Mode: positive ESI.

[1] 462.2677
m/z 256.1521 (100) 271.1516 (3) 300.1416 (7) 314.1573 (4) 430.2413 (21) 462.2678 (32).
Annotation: Best ion formula, uncertain: C20H41NNaO9+. Another ion of the same compound would help confirm this. tR 11.0 min.
Peak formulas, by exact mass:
- 462.2678 C20H41NNaO9+ precursor
- 430.2413 C19H37NNaO8+ (loss of CH4O)
- 314.1573 C13H25NNaO6+ (loss of C7H16O3)
- 300.1416 C12H23NNaO6+ (loss of C8H18O3)
- 256.1521 C11H23NNaO4+

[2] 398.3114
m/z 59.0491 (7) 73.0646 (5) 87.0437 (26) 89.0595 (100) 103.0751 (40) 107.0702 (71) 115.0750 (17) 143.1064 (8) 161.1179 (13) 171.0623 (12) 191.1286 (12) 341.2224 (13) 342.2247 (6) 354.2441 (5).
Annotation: Low-mass fragments fit 143.1064 C8H15O2+, 115.0750 C6H11O2+, 107.0702 C4H11O3+, 103.0751 C5H11O2+, 89.0595 C4H9O2+, 87.0437 C4H7O2+, 73.0646 C4H9O+, 59.0491 C3H7O+. Often a marker: 89.0595 (polyethylene glycol unit); isomers are possible. tR 12.0 min.

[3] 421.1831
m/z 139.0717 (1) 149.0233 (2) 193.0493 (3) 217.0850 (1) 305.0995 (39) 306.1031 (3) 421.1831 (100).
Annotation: Ion C20H30NaO8+, likely [M+Na]+ of C20H30O8; structure open. Class: Benzene and substituted derivatives. tR 12.4 min.
Peak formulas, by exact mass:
- 421.1831 C20H30NaO8+ precursor
- 305.0995 C14H18NaO6+ (loss of C6H12O2)
- 193.0493 C10H9O4+
- 149.0233 C8H5O3+
Ranked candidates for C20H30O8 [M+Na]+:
- bis[2-(2-ethoxyethoxy)ethyl] benzene-1,2-dicarboxylate, CCOCCOCCOC(=O)c1ccccc1C(=O)OCCOCCOCC: 0.24
- bis[2-(2-ethoxyethoxy)ethyl] benzene-1,3-dicarboxylate, CCOCCOCCOC(=O)c1cccc(C(=O)OCCOCCOCC)c1: 0.06
- bis[2-(2-ethoxyethoxy)ethyl] benzene-1,4-dicarboxylate, CCOCCOCCOC(=O)c1ccc(C(=O)OCCOCCOCC)cc1: 0.05
- bis[1-(1-ethoxyethoxy)ethyl] benzene-1,4-dicarboxylate, CCOC(C)OC(C)OC(=O)c1ccc(C(=O)OC(C)OC(C)OCC)cc1: 0.04
- CC(O)COCC(C)OC(=O)c1ccc(C(=O)OC(C)COCC(C)O)cc1: 0.04
- other: 0.57

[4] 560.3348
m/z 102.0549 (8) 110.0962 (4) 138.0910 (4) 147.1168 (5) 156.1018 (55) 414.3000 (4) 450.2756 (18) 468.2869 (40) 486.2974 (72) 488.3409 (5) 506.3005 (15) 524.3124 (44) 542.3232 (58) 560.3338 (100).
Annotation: Tentative formulas, best first: C28H51NO8P+, score 0.83; C33H47NNaO5+, score 0.09. The first would be C28H50NO8P as [M+H]+. Assuming C28H51NO8P+: fragments: 542.3232 C28H49NO7P+, 524.3124 C28H47NO6P+, 486.2974 C25H45NO6P+, 468.2869 C25H43NO5P+, 450.2756 C25H41NO4P+, 414.3000 C26H40NO3+, 156.1018 C8H14NO2+, 147.1168 C11H15+, 138.0910 C8H12NO+, 110.0962 C7H12N+, 102.0549 C4H8NO2+. Mass differences fit H2O to 542.3232, 2 H2O to 524.3124. tR 11.6 min.

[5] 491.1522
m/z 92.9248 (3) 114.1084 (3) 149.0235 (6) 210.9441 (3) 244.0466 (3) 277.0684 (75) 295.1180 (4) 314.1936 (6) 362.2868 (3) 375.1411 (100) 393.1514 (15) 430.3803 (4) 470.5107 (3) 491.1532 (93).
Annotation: Ion C22H28NaO11+, likely [M+Na]+ of C22H28O11; structure open. tR 12.4 min.
Peak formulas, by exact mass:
- 491.1532 C22H28NaO11+ precursor
- 393.1514 C18H26NaO8+ (loss of C4H2O3)
- 375.1411 C18H24NaO7+ (loss of C4H4O4)
- 295.1180 C15H19O6+ (loss of C7H9NaO5)
- 277.0684 C12H14NaO6+
- 149.0235 C8H5O3+

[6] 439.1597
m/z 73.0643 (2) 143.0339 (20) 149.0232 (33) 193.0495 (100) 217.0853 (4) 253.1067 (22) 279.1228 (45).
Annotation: Ion C21H27O10+, likely [M+H]+ of C21H26O10; structure open. tR 12.9 min.
Peak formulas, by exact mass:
- 279.1228 C15H19O5+ (loss of C6H8O5)
- 253.1067 C13H17O5+ (loss of C8H10O5)
- 193.0495 C10H9O4+
- 149.0232 C8H5O3+
- 143.0339 C6H7O4+

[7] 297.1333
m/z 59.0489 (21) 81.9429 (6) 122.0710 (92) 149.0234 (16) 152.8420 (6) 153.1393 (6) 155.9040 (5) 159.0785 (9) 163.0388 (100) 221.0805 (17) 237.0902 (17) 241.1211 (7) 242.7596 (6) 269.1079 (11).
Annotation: Best ion formula, uncertain: C15H21O6+. This scan alone may not settle the call. tR 12.3 min.
Peak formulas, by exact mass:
- 221.0805 C12H13O4+ (loss of C3H8O2)
- 163.0388 C9H7O3+ (loss of C6H14O3)
- 149.0234 C8H5O3+ (loss of C7H16O3)
- 59.0489 C3H7O+

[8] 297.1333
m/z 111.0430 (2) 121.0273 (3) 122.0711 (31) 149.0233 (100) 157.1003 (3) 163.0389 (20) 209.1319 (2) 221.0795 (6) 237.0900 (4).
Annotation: Best ion formula, uncertain: C15H21O6+. Class: Benzene and substituted derivatives. tR 12.1 min.
Peak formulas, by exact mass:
- 163.0389 C9H7O3+ (loss of C6H14O3)
- 149.0233 C8H5O3+ (loss of C7H16O3)

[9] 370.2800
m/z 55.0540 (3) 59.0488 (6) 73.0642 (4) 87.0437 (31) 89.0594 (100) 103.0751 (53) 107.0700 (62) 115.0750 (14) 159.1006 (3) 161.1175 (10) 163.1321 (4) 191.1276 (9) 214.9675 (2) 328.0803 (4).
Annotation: Ion C17H40NO7+, likely [M+NH4]+ of C17H36O7; structure open. Class: Organooxygen compounds. tR 12.0 min.
Peak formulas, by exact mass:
- 191.1276 C9H19O4+ (loss of C8H21NO3)
- 161.1175 C8H17O3+
- 115.0750 C6H11O2+
- 107.0700 C4H11O3+
- 103.0751 C5H11O2+
- 89.0594 C4H9O2+
- 87.0437 C4H7O2+
- 59.0488 C3H7O+

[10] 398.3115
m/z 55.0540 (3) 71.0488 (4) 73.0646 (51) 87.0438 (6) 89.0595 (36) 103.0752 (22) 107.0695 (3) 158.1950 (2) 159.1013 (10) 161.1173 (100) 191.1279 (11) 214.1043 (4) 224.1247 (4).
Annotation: Low-mass fragments fit 161.1173 C8H17O3+, 159.1013 C8H15O3+, 103.0752 C5H11O2+, 89.0595 C4H9O2+, 87.0438 C4H7O2+, 73.0646 C4H9O+. Often a marker: 89.0595 (polyethylene glycol unit); isomers are possible. tR 10.9 min.

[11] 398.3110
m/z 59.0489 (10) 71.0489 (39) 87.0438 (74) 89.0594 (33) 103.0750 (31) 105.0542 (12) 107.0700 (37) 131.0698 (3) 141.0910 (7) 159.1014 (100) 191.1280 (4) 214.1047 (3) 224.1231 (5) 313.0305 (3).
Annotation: Best ion formula, uncertain: C19H44NO7+. tR 11.2 min.
Peak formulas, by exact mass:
- 191.1280 C9H19O4+
- 159.1014 C8H15O3+
- 141.0910 C8H13O2+
- 107.0700 C4H11O3+
- 105.0542 C4H9O3+
- 103.0750 C5H11O2+
- 89.0594 C4H9O2+
- 87.0438 C4H7O2+
- 71.0489 C4H7O+
- 59.0489 C3H7O+

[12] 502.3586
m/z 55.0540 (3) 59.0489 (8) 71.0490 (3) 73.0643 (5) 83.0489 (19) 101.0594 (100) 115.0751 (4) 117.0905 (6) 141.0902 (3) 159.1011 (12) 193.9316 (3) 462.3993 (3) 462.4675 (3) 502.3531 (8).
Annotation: Best ion formula, uncertain: C23H52NO10+. tR 11.1 min.
Peak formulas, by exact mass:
- 502.3531 C23H52NO10+ precursor
- 159.1011 C8H15O3+
- 117.0905 C6H13O2+
- 101.0594 C5H9O2+
- 83.0489 C5H7O+
- 73.0643 C4H9O+
- 59.0489 C3H7O+

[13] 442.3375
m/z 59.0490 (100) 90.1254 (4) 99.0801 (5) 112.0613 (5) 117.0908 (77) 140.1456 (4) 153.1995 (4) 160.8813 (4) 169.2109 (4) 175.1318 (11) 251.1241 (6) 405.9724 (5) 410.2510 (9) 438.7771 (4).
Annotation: Likely PPG (7), CC(O)COC(C)COC(C)COC(C)COC(C)COC(C)COC(C)CO (C21H44O8, [M+NH4]+). Class: Organooxygen compounds. This scan alone may not settle the call. tR 11.3 min.
Peak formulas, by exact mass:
- 175.1318 C9H19O3+
- 117.0908 C6H13O2+
- 99.0801 C6H11O+
- 59.0490 C3H7O+
Ranked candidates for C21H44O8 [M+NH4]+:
- PPG (7), CC(O)COC(C)COC(C)COC(C)COC(C)COC(C)COC(C)CO: 0.86
- other: 0.14

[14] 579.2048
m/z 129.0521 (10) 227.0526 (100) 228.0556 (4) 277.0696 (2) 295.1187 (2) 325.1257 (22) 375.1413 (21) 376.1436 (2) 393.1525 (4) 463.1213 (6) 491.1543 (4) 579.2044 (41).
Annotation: Ion C26H36NaO13+, likely [M+Na]+ of C26H36O13; structure open. This scan alone may not settle the call. tR 12.1 min.
Peak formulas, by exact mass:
- 579.2044 C26H36NaO13+ precursor
- 463.1213 C20H24NaO11+ (loss of C6H12O2)
- 393.1525 C18H26NaO8+ (loss of C8H10O5)
- 375.1413 C18H24NaO7+
- 325.1257 C14H22NaO7+
- 227.0526 C8H12NaO6+
- 129.0521 C4H10NaO3+

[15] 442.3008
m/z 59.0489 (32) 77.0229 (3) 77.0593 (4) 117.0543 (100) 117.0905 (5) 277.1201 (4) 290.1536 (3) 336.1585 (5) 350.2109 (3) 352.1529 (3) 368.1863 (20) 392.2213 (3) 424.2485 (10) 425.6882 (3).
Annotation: Best ion formula, uncertain: C20H44NO9+. tR 10.7 min.
Peak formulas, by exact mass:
- 117.0905 C6H13O2+
- 117.0543 C5H9O3+
- 59.0489 C3H7O+

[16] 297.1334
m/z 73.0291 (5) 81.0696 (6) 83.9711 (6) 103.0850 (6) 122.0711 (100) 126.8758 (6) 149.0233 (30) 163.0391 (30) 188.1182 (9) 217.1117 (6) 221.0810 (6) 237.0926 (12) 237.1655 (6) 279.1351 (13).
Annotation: Composition C15H21O6+; not identified further. This scan alone may not settle the call. tR 12.1 min.

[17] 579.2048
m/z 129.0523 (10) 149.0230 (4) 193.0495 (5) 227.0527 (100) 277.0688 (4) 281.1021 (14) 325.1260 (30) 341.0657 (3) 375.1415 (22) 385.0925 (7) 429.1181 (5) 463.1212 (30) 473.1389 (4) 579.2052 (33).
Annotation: Ion C26H36NaO13+, likely [M+Na]+ of C26H36O13; structure open. This scan alone may not settle the call. tR 12.2 min.
Peak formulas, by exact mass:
- 579.2052 C26H36NaO13+ precursor
- 463.1212 C20H24NaO11+ (loss of C6H12O2)
- 375.1415 C18H24NaO7+
- 325.1260 C14H22NaO7+
- 281.1021 C14H17O6+
- 227.0527 C8H12NaO6+
- 193.0495 C10H9O4+
- 149.0230 C8H5O3+
- 129.0523 C4H10NaO3+

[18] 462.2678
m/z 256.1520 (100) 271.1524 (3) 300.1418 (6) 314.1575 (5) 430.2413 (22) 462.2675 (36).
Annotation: Best ion formula, uncertain: C20H41NNaO9+. Another ion of the same compound would help confirm this. tR 11.0 min.
Peak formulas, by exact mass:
- 462.2675 C20H41NNaO9+ precursor
- 430.2413 C19H37NNaO8+ (loss of CH4O)
- 314.1575 C13H25NNaO6+ (loss of C7H16O3)
- 300.1418 C12H23NNaO6+ (loss of C8H18O3)
- 256.1520 C11H23NNaO4+

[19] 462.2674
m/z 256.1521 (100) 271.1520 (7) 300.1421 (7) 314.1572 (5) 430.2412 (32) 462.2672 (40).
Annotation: Best ion formula, uncertain: C20H41NNaO9+. Another ion of the same compound would help confirm this. tR 10.8 min.
Peak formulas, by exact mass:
- 462.2672 C20H41NNaO9+ precursor
- 430.2412 C19H37NNaO8+ (loss of CH4O)
- 314.1572 C13H25NNaO6+ (loss of C7H16O3)
- 300.1421 C12H23NNaO6+ (loss of C8H18O3)
- 271.1520 C12H24NaO5+ (loss of C8H17NO4)
- 256.1521 C11H23NNaO4+

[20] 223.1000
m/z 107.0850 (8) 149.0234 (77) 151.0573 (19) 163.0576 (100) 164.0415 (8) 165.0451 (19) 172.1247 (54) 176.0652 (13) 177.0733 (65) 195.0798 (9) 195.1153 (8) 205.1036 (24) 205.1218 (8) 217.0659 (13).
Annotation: Low-mass fragments fit 107.0850 C8H11+. tR 12.4 min.

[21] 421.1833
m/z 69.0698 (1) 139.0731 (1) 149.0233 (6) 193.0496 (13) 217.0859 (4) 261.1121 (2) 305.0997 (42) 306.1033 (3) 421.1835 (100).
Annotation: Ion C20H30NaO8+, likely [M+Na]+ of C20H30O8; structure open. Class: Benzene and substituted derivatives. tR 12.4 min.
Peak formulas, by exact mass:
- 421.1835 C20H30NaO8+ precursor
- 305.0997 C14H18NaO6+ (loss of C6H12O2)
- 261.1121 C15H17O4+ (loss of C5H13NaO4)
- 217.0859 C13H13O3+
- 193.0496 C10H9O4+
- 149.0233 C8H5O3+
Ranked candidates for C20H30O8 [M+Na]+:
- bis[2-(2-ethoxyethoxy)ethyl] benzene-1,2-dicarboxylate, CCOCCOCCOC(=O)c1ccccc1C(=O)OCCOCCOCC: 0.24
- bis[2-(2-ethoxyethoxy)ethyl] benzene-1,3-dicarboxylate, CCOCCOCCOC(=O)c1cccc(C(=O)OCCOCCOCC)c1: 0.06
- bis[2-(2-ethoxyethoxy)ethyl] benzene-1,4-dicarboxylate, CCOCCOCCOC(=O)c1ccc(C(=O)OCCOCCOCC)cc1: 0.05
- bis[1-(1-ethoxyethoxy)ethyl] benzene-1,4-dicarboxylate, CCOC(C)OC(C)OC(=O)c1ccc(C(=O)OC(C)OC(C)OCC)cc1: 0.04
- CC(O)COCC(C)OC(=O)c1ccc(C(=O)OC(C)COCC(C)O)cc1: 0.04
- other: 0.57

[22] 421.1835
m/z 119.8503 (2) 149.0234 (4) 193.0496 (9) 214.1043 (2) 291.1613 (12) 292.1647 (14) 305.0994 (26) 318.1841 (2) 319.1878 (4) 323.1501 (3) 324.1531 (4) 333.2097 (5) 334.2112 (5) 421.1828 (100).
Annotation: Best ion formula, uncertain: C20H30NaO8+. tR 12.0 min.
Peak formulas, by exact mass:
- 421.1828 C20H30NaO8+ precursor
- 319.1878 C17H28NaO4+ (loss of C3H2O4)
- 305.0994 C14H18NaO6+ (loss of C6H12O2)
- 193.0496 C10H9O4+
- 149.0234 C8H5O3+

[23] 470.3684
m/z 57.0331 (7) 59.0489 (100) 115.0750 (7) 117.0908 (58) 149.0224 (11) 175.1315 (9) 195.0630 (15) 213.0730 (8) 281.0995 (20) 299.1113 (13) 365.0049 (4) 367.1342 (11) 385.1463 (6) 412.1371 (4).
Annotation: Ion C23H52NO8+, likely [M+NH4]+ of C23H48O8; structure open. Class: Organooxygen compounds. This scan alone may not settle the call. tR 11.6 min.
Peak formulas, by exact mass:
- 117.0908 C6H13O2+
- 115.0750 C6H11O2+
- 59.0489 C3H7O+
- 57.0331 C3H5O+
Ranked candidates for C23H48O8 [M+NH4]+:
- CCOC(C)COC(C)COC(C)COC(C)COC(C)COC(C)COC(C)CO: 0.19
- CCOCC(C)OCC(C)OCC(C)OCC(C)OCC(C)OCC(C)OCC(C)O: 0.12
- other: 0.69

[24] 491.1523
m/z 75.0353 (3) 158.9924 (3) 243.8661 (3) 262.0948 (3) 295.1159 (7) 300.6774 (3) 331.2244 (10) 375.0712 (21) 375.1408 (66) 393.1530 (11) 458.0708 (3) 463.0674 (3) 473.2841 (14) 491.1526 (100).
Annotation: Best ion formula, uncertain: C22H28NaO11+. This scan alone may not settle the call. tR 12.3 min.
Peak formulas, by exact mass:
- 491.1526 C22H28NaO11+ precursor
- 393.1530 C20H25O8+ (loss of C2H3NaO3)
- 375.1408 C18H24NaO7+ (loss of C4H4O4)
- 158.9924 C5H3O6+

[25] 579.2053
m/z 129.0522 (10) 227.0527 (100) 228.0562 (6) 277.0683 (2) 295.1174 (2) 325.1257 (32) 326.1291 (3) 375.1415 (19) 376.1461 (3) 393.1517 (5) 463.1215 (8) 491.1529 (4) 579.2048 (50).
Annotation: Ion C26H36NaO13+, likely [M+Na]+ of C26H36O13; structure open. This scan alone may not settle the call. tR 12.1 min.
Peak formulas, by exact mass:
- 579.2048 C26H36NaO13+ precursor
- 463.1215 C20H24NaO11+ (loss of C6H12O2)
- 393.1517 C18H26NaO8+ (loss of C8H10O5)
- 375.1415 C18H24NaO7+
- 325.1257 C14H22NaO7+
- 227.0527 C8H12NaO6+
- 129.0522 C4H10NaO3+

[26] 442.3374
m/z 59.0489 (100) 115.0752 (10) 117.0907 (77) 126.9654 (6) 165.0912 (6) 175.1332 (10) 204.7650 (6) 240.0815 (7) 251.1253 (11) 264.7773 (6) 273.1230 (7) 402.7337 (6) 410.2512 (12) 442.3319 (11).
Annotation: Likely PPG (7), CC(O)COC(C)COC(C)COC(C)COC(C)COC(C)COC(C)CO (C21H44O8, [M+NH4]+). Class: Organooxygen compounds. This scan alone may not settle the call. tR 11.3 min.
Peak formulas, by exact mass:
- 442.3319 C21H48NO8+ precursor
- 175.1332 C9H19O3+
- 165.0912 C10H13O2+
- 117.0907 C6H13O2+
- 115.0752 C6H11O2+
- 59.0489 C3H7O+
Ranked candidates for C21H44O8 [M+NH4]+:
- PPG (7), CC(O)COC(C)COC(C)COC(C)COC(C)COC(C)COC(C)CO: 0.86
- other: 0.14

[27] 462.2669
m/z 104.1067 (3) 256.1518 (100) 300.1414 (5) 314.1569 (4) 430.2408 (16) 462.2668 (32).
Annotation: Best ion formula, uncertain: C20H41NNaO9+. Another ion of the same compound would help confirm this. tR 11.2 min.
Peak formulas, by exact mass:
- 462.2668 C20H41NNaO9+ precursor
- 430.2408 C19H37NNaO8+ (loss of CH4O)
- 314.1569 C13H25NNaO6+ (loss of C7H16O3)
- 300.1414 C12H23NNaO6+ (loss of C8H18O3)
- 256.1518 C11H23NNaO4+

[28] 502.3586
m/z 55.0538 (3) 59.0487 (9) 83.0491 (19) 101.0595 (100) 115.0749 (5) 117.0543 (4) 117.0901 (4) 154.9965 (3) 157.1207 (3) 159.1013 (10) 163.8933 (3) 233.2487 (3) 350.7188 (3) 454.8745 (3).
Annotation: Best ion formula, uncertain: C23H52NO10+. tR 11.2 min.
Peak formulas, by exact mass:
- 159.1013 C8H15O3+
- 115.0749 C6H11O2+
- 101.0595 C5H9O2+
- 83.0491 C5H7O+
- 59.0487 C3H7O+

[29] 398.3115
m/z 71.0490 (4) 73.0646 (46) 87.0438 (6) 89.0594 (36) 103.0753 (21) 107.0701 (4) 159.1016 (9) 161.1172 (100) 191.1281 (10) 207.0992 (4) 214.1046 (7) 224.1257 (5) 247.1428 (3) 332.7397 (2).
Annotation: Low-mass fragments fit 161.1172 C8H17O3+, 159.1016 C8H15O3+, 103.0753 C5H11O2+, 89.0594 C4H9O2+, 87.0438 C4H7O2+, 73.0646 C4H9O+. Often a marker: 89.0594 (polyethylene glycol unit); isomers are possible. tR 11.0 min.

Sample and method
Source given for the study: environmental samples
MS platform: Q Exactive
Preparation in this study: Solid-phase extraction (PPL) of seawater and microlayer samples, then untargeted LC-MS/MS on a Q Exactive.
Material: filter
Extract: solid-phase extraction (PPL)
Setting: seaspray mesocosm
Study: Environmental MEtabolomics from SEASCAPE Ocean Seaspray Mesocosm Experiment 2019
Keywords: Environmental Metabolomics, Seaspray Aerosol, DOM, Dissolved Organic Matter, Exometabolome
